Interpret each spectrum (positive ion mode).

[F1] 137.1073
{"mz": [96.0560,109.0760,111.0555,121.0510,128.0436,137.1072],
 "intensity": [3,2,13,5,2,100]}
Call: Unknown. Retention 563 s.

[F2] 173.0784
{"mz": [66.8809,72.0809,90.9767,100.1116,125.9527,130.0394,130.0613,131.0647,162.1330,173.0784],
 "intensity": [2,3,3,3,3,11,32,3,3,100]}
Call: No annotation. Retention 566 s.

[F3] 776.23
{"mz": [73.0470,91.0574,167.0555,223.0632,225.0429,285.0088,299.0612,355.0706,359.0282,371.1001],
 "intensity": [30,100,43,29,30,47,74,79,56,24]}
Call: Reads as siloxane background ion. (p = 0.95). Retention 564 s.

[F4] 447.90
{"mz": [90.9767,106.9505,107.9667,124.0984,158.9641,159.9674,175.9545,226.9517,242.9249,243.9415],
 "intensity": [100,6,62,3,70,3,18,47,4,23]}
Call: Reads as inorganic or metal-containing ion. (p = 0.80). Retention 561 s.

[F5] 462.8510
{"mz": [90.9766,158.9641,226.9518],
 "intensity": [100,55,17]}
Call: Reads as salt cluster ion (C4H8O10Cl2Na6K+). (p = 0.87). Retention 561 s.

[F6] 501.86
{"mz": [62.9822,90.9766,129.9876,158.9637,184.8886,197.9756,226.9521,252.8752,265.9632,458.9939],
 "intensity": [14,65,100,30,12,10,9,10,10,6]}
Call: Reads as inorganic or metal-containing ion. (p = 0.80). Retention 560 s.

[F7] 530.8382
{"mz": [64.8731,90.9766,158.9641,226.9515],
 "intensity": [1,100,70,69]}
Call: Reads as salt cluster ion (C5H9O12Cl2Na7K+). (p = 0.85). Retention 564 s.

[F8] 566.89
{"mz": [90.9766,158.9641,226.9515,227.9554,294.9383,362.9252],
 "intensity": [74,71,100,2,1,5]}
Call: Reads as inorganic or metal-containing ion. (p = 0.80). Retention 565 s.

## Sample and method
Mass spectrometer: Q Exactive
Method: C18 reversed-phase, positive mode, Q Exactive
Run type: blank
Title: SEED - Hyperbaric
